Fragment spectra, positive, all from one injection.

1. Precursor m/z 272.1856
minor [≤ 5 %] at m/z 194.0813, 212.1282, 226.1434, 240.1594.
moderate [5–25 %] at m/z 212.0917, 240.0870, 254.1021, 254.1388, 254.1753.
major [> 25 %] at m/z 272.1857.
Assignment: Tentative composition C14H26NO4+. The call may need more than this one scan. RT = 9.1 min

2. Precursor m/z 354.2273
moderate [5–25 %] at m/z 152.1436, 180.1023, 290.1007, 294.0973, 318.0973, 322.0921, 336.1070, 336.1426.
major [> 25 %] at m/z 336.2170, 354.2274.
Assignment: Tentative composition C19H32NO5+. The call may need more than this one scan. RT = 9.0 min

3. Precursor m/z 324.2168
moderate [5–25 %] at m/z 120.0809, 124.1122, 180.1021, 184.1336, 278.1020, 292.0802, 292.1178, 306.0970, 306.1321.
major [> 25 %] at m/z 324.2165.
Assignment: C18H30NO4+; most likely C18H29NO4 as [M+H]+. No structure assigned. RT = 9.4 min

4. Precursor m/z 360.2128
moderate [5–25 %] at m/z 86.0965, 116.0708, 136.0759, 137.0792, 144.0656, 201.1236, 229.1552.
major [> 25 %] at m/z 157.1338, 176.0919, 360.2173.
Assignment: Precursor loses C8H13NO5 to 157.1338. Fragments with one fitting formula: 157.1338 C8H17N2O+, 144.0656 C6H10NO3+, 136.0759 C8H10NO+, 116.0708 C5H10NO2+, 86.0965 C5H12N+. Commonly read as 136.0759 (tyrosine immonium), 86.0965 (leucine or isoleucine immonium), though other structures fit. Ranked ion formulas (unconfirmed): C16H30N3O6+ (score 0.42, explains 89%). RT = 9.7 min

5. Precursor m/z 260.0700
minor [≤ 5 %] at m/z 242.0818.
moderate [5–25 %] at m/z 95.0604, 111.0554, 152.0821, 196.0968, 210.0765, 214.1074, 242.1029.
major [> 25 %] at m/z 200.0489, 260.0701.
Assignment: Precursor loses C2H4O2 to 200.0489. Fragments with one fitting formula: 152.0821 C7H10N3O+, 111.0554 C5H7N2O+, 95.0604 C5H7N2+. Ranked ion formulas (unconfirmed): C9H14N3O4S+ (score 0.46, explains 62%). RT = 9.1 min

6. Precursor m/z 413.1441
major [> 25 %] at m/z 289.1067 [C16H17O5+ (loss of C3H8O5)], 303.1227 [C17H19O5+ (loss of C2H6O5)], 317.1024 [C17H17O6+ (loss of C2H8O4)], 331.1174 [C18H19O6+ (loss of CH6O4)], 335.1127 [C17H19O7+ (loss of C2H6O3)], 349.0914 [C17H17O8+ (loss of C2H8O2)], 349.1268, 367.1019 [C17H19O9+ (loss of C2H6O)], 377.1210, 395.1354.
Assignment: C19H25O10+; most likely C19H24O10 as [M+H]+. No structure assigned. (p = 0.93). RT = 9.5 min

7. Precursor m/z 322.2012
minor [≤ 5 %] at m/z 161.0961 [C11H13O+ (loss of C7H15NO3)], 262.1065, 276.1223, 304.1554.
moderate [5–25 %] at m/z 94.0652 [C6H8N+], 272.1649 [C17H22NO2+ (loss of CH6O2)], 290.1010, 290.1752 [C17H24NO3+ (loss of CH4O)], 304.1181.
major [> 25 %] at m/z 322.2011 [precursor].
Assignment: Tentative composition C18H28NO4+. (p = 0.84). RT = 9.7 min

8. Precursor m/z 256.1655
minor [≤ 5 %] at m/z 178.0867 [C10H12NO2+ (loss of C2H10N2O)], 182.1175 [C10H16NO2+ (loss of C2H6N2O)], 196.0965 [C10H14NO3+ (loss of C2H8N2)], 238.1436.
moderate [5–25 %] at m/z 164.1073 [C10H14NO+ (loss of C2H8N2O2)], 196.1335 [C11H18NO2+ (loss of CH4N2O)], 224.0918, 238.1061.
major [> 25 %] at m/z 214.1439 [C11H20NO3+ (loss of CH2N2)], 256.1661 [precursor].
Assignment: Tentative composition C12H22N3O3+. (p = 0.64). RT = 9.3 min

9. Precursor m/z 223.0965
minor [≤ 5 %] at m/z 163.0755 [C10H11O2+ (loss of C2H4O2)], 205.0858 [C12H13O3+ (loss of H2O)], 205.0974.
moderate [5–25 %] at m/z 86.0964, 177.0911 [C11H13O2+ (loss of CH2O2)], 191.0816, 205.0609, 223.0958 [precursor].
major [> 25 %] at m/z 149.0235 [C8H5O3+ (loss of C4H10O)], 177.0548 [C10H9O3+ (loss of C2H6O)].
Assignment: Tentatively Diethyl phthalate, CCOC(=O)c1ccccc1C(=O)OCC or a related isomer (C12H14O4, [M+H]+). (p = 0.58). RT = 9.7 min.
Structure candidates for C12H14O4 [M+H]+, most likely first: Diethyl phthalate, CCOC(=O)c1ccccc1C(=O)OCC (0.22); other (0.78)

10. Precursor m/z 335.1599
minor [≤ 5 %] at m/z 157.1012 [C12H13+ (loss of C5H10N2O5)], 275.1029 [C14H15N2O4+ (loss of C3H8O)], 289.1067 [C16H17O5+ (loss of CH6N2)], 289.1199.
moderate [5–25 %] at m/z 229.0974 [C13H13N2O2+ (loss of C4H10O3)], 303.0982, 317.1132, 317.1497 [C17H21N2O4+ (loss of H2O)].
major [> 25 %] at m/z 303.1342 [C16H19N2O4+ (loss of CH4O)], 335.1605 [precursor].
Assignment: Tentative composition C17H23N2O5+. (p = 0.73). RT = 9.0 min

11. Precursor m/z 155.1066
major [> 25 %] at m/z 67.0544 [C5H7+ (loss of C4H8O2)], 81.0699 [C6H9+ (loss of C3H6O2)], 85.0648 [C5H9O+ (loss of C4H6O)], 95.0492 [C6H7O+ (loss of C3H8O)], 95.0856 [C7H11+ (loss of C2H4O2)], 109.1013 [C8H13+ (loss of CH2O2)], 123.0441, 127.0754 [C7H11O2+ (loss of C2H4)], 137.0963 [C9H13O+ (loss of H2O)], 155.1067 [precursor].
Assignment: C9H15O2+; most likely C9H14O2 as [M+H]+. No structure assigned. (p = 0.87). RT = 9.8 min

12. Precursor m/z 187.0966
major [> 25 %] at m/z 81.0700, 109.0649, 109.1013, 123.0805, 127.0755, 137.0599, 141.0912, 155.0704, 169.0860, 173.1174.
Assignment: Precursor loses CH4O to 155.0704, CH2O2 to 141.0912, C2H4O2 to 127.0755, CH2O2 + H2O to 123.0805. Fragments with one fitting formula: 169.0860 C9H13O3+, 155.0704 C8H11O3+, 141.0912 C8H13O2+, 127.0755 C7H11O2+, 123.0805 C8H11O+, 109.1013 C8H13+, 109.0649 C7H9O+, 81.0700 C6H9+. RT = 9.7 min

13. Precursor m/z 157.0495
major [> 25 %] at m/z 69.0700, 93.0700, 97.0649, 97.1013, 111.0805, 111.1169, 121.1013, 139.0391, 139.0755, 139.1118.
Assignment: Tentative composition C7H9O4+. The call may need more than this one scan. RT = 9.5 min

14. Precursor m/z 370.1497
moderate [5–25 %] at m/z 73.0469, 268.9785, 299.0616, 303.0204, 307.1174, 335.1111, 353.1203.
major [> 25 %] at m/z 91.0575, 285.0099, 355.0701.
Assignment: Reads as siloxane background ion. (p = 0.95). RT = 9.2 min

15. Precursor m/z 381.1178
major [> 25 %] at m/z 229.0864 [C14H13O3+ (loss of C4H8O6)], 271.0961 [C16H15O4+ (loss of C2H6O5)], 317.1003, 317.1386, 335.1096, 345.0939, 349.1060, 349.1412, 363.1088 [C18H19O8+ (loss of H2O)], 363.1536.
Assignment: C18H21O9+; most likely C18H20O9 as [M+H]+. No structure assigned. (p = 0.83). RT = 9.3 min

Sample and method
Listed for the study as a whole: Synechococcus, environmental samples
MS platform: Q Exactive HF
Preparation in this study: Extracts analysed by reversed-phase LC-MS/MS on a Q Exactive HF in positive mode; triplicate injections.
Method: positive mode LC-MS/MS, Q Exactive HF
Data set: DOM Interlab-LCMS 2021 - Lab24
